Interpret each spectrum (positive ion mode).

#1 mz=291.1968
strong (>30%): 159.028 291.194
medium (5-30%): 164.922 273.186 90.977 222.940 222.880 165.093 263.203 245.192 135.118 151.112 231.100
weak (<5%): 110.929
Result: Ion formula C18H27O3+; adduct and structure open. This ion alone may not settle the call. Some main peaks are unassigned, so the spectrum may be mixed. The spectrum may be mixed. RT = 6.6 min CE 25.

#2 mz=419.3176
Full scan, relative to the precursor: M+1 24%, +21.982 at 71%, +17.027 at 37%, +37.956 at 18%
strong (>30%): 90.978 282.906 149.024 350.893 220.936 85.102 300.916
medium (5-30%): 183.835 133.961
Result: Ion formula C26H43O4+; adduct and structure open. Some main peaks are unassigned, so the spectrum may be mixed. RT = 6.6 min CE 25.

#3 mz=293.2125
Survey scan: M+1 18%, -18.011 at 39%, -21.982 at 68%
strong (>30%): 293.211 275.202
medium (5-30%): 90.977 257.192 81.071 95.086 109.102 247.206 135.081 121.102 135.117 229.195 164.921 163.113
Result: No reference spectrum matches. No confident formula. Mass differences fit H2O to 275.202, 2 H2O to 257.192. Fragments with one fitting formula: 163.113 C11H15O+, 135.117 C10H15+, 121.102 C9H13+, 109.102 C8H13+, 95.086 C7H11+, 81.071 C6H9+. RT = 6.7 min CE 25.

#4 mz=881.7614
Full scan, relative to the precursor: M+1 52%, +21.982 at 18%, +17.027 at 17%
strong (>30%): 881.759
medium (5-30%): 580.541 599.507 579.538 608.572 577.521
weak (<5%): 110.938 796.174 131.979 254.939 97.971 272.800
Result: Best ion formula, uncertain: C55H102NaO6+. RT = 6.7 min CE 25.

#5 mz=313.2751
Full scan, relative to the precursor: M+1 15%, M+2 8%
strong (>30%): 313.275 [C19H37O3+ (precursor)] 271.227
medium (5-30%): 95.086 [C7H11+] 295.229 109.102 [C8H13+] 81.071 [C6H9+] 83.087 [C6H11+] 90.978 277.218 97.102 [C7H13+] 123.118 [C9H15+] 217.196 [C16H25+] 85.102 [C6H13+] 137.133 [C10H17+]
Result: Ion formula C19H37O3+; adduct and structure open. Possibly formed in the source. RT = 6.7 min CE 25.

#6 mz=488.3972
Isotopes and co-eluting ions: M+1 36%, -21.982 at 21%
strong (>30%): 453.360 [C27H49O5+] 313.275 [C19H37O3+] 226.739 215.128
medium (5-30%): 299.228 95.086 [C7H11+] 81.071 [C6H9+] 444.391 264.155 381.703 109.102 [C8H13+] 290.109
Result: Best ion formula, uncertain: C27H54NO6+. RT = 6.7 min CE 25.

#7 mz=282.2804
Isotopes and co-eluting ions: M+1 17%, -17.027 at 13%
strong (>30%): 282.280 [C18H36NO+ (precursor)] 214.007
medium (5-30%): 265.253 247.244 [C18H31+] 97.102 [C7H13+] 95.086 [C7H11+] 83.087 [C6H11+] 135.118 [C10H15+] 90.978 81.071 [C6H9+] 149.133 [C11H17+] 111.118 [C8H15+] 109.102 [C8H13+] 121.102 [C9H13+]
Result: Ion formula C18H36NO+; adduct and structure open. Likely class: Fatty Acyls. RT = 6.7 min CE 25.

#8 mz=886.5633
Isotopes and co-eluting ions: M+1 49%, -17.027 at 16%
strong (>30%): 385.275 [C18H42O6P+] 387.292 [C25H39O3+]
medium (5-30%): 355.206 [C19H32O4P+] 733.780 160.023 723.905 194.968
Result: Best ion formula, uncertain: C50H81NO10P+. RT = 6.7 min CE 25.

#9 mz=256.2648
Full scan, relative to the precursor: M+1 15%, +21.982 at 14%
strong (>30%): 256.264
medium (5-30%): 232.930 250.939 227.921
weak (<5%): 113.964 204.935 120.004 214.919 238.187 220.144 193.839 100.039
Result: Ion formula C16H34NO+; adduct and structure open. Possibly formed in the source. RT = 6.7 min CE 25.

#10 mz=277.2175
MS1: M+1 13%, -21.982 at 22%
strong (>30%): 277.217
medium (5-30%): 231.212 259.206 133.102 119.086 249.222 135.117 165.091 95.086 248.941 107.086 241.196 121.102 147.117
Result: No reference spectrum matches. No confident formula. Mass differences fit CH2O2 to 231.212. Fragments with one fitting formula: 133.102 C10H13+, 121.102 C9H13+, 107.086 C8H11+, 95.086 C7H11+. RT = 6.7 min CE 25.

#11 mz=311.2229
strong (>30%): 275.201 293.212 164.921 95.086 [C7H11+] 279.233 311.220 81.071 [C6H9+] 121.102 [C9H13+] 109.102 [C8H13+] 123.117 [C9H15+]
medium (5-30%): 141.128 [C9H17O+] 83.086 [C6H11+] 135.118 [C10H15+] 137.133 [C10H17+]
Result: Ion formula C18H31O4+; adduct and structure open. The spectrum may be mixed. RT = 6.7 min CE 25.

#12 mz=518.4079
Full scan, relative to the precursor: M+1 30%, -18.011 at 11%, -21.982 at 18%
strong (>30%): 483.371 [C28H51O6+] 313.275 227.129 245.139 [C12H21O5+]
medium (5-30%): 189.114 [C9H17O4+] 459.250 104.108 125.097 [C8H13O+] 239.238 390.124 97.102 [C7H13+] 405.873
Result: Best ion formula, uncertain: C28H56NO7+. RT = 6.8 min CE 25.

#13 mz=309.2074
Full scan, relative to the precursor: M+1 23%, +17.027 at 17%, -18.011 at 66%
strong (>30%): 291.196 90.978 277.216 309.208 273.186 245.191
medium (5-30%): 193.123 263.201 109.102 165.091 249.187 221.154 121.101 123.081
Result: Best ion formula, uncertain: C18H29O4+. The call may need more than this one scan. RT = 6.8 min CE 25.

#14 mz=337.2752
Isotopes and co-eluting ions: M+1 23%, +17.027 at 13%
strong (>30%): 337.275 [C21H37O3+ (precursor)]
medium (5-30%): 277.217 [C18H29O2+] 81.071 [C6H9+] 95.086 [C7H11+] 80.948 249.225 83.086 [C6H11+] 97.102 [C7H13+] 123.118 [C9H15+] 90.977 135.118 [C10H15+] 319.227 82.119 277.181
Result: Best ion formula, uncertain: C21H37O3+. RT = 6.8 min CE 25.

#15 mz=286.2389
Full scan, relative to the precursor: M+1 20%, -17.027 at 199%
strong (>30%): 251.201 269.212 [C16H29O3+]
medium (5-30%): 223.207 [C15H27O+] 233.191 [C16H25O+] 141.128 [C9H17O+] 155.144 [C10H19O+] 215.180 205.195 123.117 [C9H15+] 95.086 [C7H11+] 121.102 [C9H13+] 135.117 [C10H15+] 127.112 [C8H15O+] 81.071 [C6H9+]
Result: Ion C16H32NO3+, likely [M+NH4]+ of C16H28O3; structure open. RT = 6.8 min CE 25.

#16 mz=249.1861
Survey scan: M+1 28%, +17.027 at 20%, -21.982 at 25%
strong (>30%): 249.188 [C16H25O2+ (precursor)] 180.896
medium (5-30%): 107.086 [C8H11+] 231.176 [C16H23O+] 119.086 [C9H11+] 109.103 [C8H13+] 221.192 [C15H25O+] 93.071 [C7H9+] 203.180 [C15H23+] 231.213 95.086 [C7H11+] 231.140 133.102 [C10H13+] 189.166 [C14H21+]
Result: Ion formula C16H25O2+; adduct and structure open. RT = 6.8 min CE 25.

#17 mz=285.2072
strong (>30%): 164.922 243.160 [C13H23O4+] 95.087 [C7H11+] 81.071 [C6H9+] 249.185 109.102 [C8H13+] 133.102 [C10H13+] 123.118 [C9H15+] 267.195 83.087 [C6H11+] 161.134 80.949
medium (5-30%): 147.118 [C11H15+] 123.082 [C8H11O+]
Result: Ion formula C16H29O4+; adduct and structure open. The spectrum may be mixed. RT = 6.9 min CE 25.

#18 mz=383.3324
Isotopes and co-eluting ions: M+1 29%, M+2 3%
strong (>30%): 383.332 [C27H43O+ (precursor)]
weak (<5%): 81.071 [C6H9+] 365.322 247.243 [C18H31+] 95.086 [C7H11+] 157.102 [C12H13+] 109.102 [C8H13+] 107.050 [C7H7O+]
Result: Tentatively 3,5-cholestadien-7-one, CC(C)CCCC(C)C1CCC2C3C(=O)C=C4C=CCCC4(C)C3CCC12C (C27H42O, [M+H]+). Likely class: Steroids and steroid derivatives. RT = 6.9 min CE 25.
Candidates, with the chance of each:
  3,5-cholestadien-7-one, CC(C)CCCC(C)C1CCC2C3C(=O)C=C4C=CCCC4(C)C3CCC12C as [M+H]+ (0.51)
  CC(C)CCCC(C)C1CCC2C3=CC=C4CC(=O)CCC4(C)C3CCC21C as [M+H]+ (0.13)
  7-Oxocholesterol, CC(C)CCCC(C)C1CCC2C3C(=O)C=C4CC(O)CCC4(C)C3CCC12C as [M+H-H2O]+ (0.04)
  CC(C)CCCC(C)C1CCC2C3C(C=O)=C4C=CCCC4(C)C3CCC12C as [M+H]+ (0.04)
  not listed (0.28)

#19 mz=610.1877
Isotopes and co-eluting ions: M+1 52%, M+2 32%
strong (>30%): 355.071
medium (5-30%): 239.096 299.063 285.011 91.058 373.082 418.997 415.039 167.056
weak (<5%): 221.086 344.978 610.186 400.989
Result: Likely siloxane background ion. RT = 6.9 min CE 25.

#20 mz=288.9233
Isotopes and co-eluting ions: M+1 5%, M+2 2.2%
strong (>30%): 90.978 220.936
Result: Likely inorganic or metal-containing ion. RT = 6.9 min CE 25.

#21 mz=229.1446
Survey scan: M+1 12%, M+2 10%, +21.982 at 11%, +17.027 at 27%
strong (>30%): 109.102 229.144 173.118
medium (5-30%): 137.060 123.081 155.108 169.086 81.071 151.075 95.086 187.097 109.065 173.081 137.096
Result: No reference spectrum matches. Formula candidates: C12H21O4+ (score 0.75, explains 73%). Top candidate: [M+H]+ of C12H20O4. Assuming C12H21O4+: main product ions: 187.097 C9H15O4+, 173.118 C9H17O3+, 173.081 C8H13O4+, 155.108 C9H15O2+, 137.096 C9H13O+, 123.081 C8H11O+, 109.102 C8H13+, 109.065 C7H9O+, 95.086 C7H11+, 81.071 C6H9+. RT = 6.9 min CE 25.

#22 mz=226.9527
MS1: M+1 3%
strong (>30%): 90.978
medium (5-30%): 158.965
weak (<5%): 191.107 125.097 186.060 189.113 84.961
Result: Likely salt cluster ion: C3HO4F3Na3+. RT = 6.9 min CE 25.

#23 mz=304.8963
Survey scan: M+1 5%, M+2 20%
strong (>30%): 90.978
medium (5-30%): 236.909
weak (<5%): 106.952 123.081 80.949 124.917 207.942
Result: Likely inorganic or metal-containing ion. A better scan would help confirm this. RT = 6.9 min CE 25.

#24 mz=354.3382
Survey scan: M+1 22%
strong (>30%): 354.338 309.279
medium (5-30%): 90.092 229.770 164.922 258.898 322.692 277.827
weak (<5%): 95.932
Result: Ion formula C22H44NO2+; adduct and structure open. A better scan would help confirm this. RT = 6.9 min CE 25.

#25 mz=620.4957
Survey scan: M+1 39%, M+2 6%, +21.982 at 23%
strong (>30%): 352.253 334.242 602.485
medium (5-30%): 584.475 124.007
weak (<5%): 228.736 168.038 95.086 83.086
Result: Ion formula C34H70NO6S+; adduct and structure open. RT = 7.0 min CE 25.

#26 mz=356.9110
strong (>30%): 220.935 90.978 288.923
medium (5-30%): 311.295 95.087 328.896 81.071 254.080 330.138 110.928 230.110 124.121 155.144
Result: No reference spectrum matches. No confident formula. Fragments with one fitting formula: 155.144 C10H19O+, 95.087 C7H11+, 81.071 C6H9+. RT = 7.0 min CE 25.

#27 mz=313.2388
strong (>30%): 271.228 95.086 [C7H11+] 81.071 [C6H9+] 295.229 [C18H31O3+] 97.102 [C7H13+] 109.102 [C8H13+] 83.086 [C6H11+] 277.216 90.977 85.102 [C6H13+]
medium (5-30%): 235.206 123.117 [C9H15+] 181.011 217.196 [C16H25+]
Result: Ion formula C18H33O4+; adduct and structure open. The spectrum may be mixed. RT = 7.0 min CE 25.

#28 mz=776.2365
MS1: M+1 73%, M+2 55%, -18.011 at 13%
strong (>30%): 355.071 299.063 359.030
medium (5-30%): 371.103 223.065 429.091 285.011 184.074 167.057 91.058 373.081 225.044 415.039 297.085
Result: Likely siloxane background ion. RT = 7.0 min CE 25.

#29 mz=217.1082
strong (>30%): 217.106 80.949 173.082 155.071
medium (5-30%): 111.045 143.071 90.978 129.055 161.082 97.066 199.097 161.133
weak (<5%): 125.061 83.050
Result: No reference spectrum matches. No confident formula. Fragments with one fitting formula: 143.071 C7H11O3+, 125.061 C7H9O2+, 111.045 C6H7O2+, 97.066 C6H9O+, 83.050 C5H7O+. The spectrum may be mixed. RT = 7.1 min CE 25.

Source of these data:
Organism: Mus musculus
Mass spectrometer: Thermo Q Exactive Plus Orbitrap
This injection: genotype: LBP overexpression knock-in (LBP KI/KI); method: positive mode, reversed phase C18; time: 16 weeks; treatment: high-fat diet; material: liver; chromatography: Reversed phase; ACQUITY UPLC CSH C18 (100 x 2.1mm,1.7um)
Project: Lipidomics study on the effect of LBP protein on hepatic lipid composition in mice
